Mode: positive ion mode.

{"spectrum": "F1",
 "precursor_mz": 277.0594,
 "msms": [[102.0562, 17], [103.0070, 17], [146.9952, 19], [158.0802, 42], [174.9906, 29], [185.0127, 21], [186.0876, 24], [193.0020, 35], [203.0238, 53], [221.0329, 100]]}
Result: Likely metal adduct ion. Observed at 89 s.

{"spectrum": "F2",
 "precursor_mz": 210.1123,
 "msms": [[91.0544, 43, "C7H7+ benzyl/tropylium"], [103.0057, 9], [107.0498, 15, "C7H7O+ hydroxybenzyl"], [115.0149, 14], [118.0628, 10], [119.0494, 38, "C8H7O+ (loss of C3H9NO2)"], [123.0428, 10], [134.0227, 14], [136.0755, 100, "C8H10NO+ tyrosine immonium"], [137.0812, 16]]}
Result: Likely Tyrosine ethyl ester, CCOC(=O)C(N)Cc1ccc(O)cc1 (C11H15NO3, [M+H]+). Likely class: Carboxylic acids and derivatives. Observed at 90 s.
Structure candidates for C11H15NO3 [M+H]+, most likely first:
0.90 Tyrosine ethyl ester, CCOC(=O)C(N)Cc1ccc(O)cc1
0.10 other

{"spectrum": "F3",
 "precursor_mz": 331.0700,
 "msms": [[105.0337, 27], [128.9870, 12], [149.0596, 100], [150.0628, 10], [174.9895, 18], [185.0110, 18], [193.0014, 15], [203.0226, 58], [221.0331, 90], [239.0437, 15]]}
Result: Reads as calcium adduct ion (CaC12H19O8+). Observed at 94 s.

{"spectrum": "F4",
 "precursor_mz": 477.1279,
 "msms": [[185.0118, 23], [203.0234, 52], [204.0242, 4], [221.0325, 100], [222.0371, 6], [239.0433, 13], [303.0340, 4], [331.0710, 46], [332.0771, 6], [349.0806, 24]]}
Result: Likely metal adduct ion. Observed at 94 s.

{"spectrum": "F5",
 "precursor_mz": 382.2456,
 "msms": [[110.0711, 100, "C5H8N3+"], [120.0824, 15], [164.9853, 7], [178.1344, 64, "C10H16N3+"], [179.1392, 7], [206.1280, 9, "C11H16N3O+ (loss of C7H16N2O3)"], [223.1554, 81, "C11H19N4O+ (loss of C7H13NO3)"], [224.1586, 10], [251.1501, 12, "C12H19N4O2+ (loss of C6H13NO2)"], [382.2477, 7, "C18H32N5O4+ (precursor)"]]}
Result: [M+H]+ of C18H31N5O4; a weak lead is CCC(C)C(NC(=O)C(NC(=O)C(N)Cc1cnc[nH]1)C(C)CC)C(=O)O or something close to it. Likely class: Polypeptides. Observed at 96 s.
Structure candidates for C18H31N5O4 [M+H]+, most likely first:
0.16 CC(C)CC(NC(=O)C(CC(C)C)NC(=O)C(N)Cc1cnc[nH]1)C(=O)O
0.08 CCC(C)C(NC(=O)C(CC(C)C)NC(=O)C(N)Cc1cnc[nH]1)C(=O)O
0.08 CCC(C)C(NC(=O)C(NC(=O)C(N)Cc1cnc[nH]1)C(C)CC)C(=O)O
0.06 CCC(C)C(NC(=O)C(N)Cc1cnc[nH]1)C(=O)NC(CC(C)C)C(=O)O
0.62 other

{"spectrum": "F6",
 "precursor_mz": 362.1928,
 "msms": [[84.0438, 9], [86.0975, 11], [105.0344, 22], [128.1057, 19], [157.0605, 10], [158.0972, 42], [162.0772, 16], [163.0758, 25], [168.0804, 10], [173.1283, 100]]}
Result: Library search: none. No confident formula. Fragments with one fitting formula: 173.1283 C8H17N2O2+, 162.0772 C7H8N5+, 157.0605 C6H9N2O3+, 84.0438 C4H6NO+. Observed at 101 s.

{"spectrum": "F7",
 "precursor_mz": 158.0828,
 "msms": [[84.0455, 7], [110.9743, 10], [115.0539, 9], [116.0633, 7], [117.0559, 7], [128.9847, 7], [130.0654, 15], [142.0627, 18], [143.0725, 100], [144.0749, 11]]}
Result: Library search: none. No confident formula. Fragments with one fitting formula: 130.0654 C9H8N+, 115.0539 C9H7+. Observed at 101 s.

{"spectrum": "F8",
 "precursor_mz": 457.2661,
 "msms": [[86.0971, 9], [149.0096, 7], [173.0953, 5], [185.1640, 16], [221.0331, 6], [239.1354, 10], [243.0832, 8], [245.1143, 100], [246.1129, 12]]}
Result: Ion formula C21H37N4O7+; adduct and structure open. Observed at 119 s.

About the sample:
Source given for the study: food metagenome
Mass spectrometer: maXis
Method: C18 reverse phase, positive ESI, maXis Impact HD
Material: beverage
Extract: ethanol-water
Data set: GFOP - Food - Plate1-26;28
Keywords: Food, Global FoodOmics, GFOP, Beverage
Accession: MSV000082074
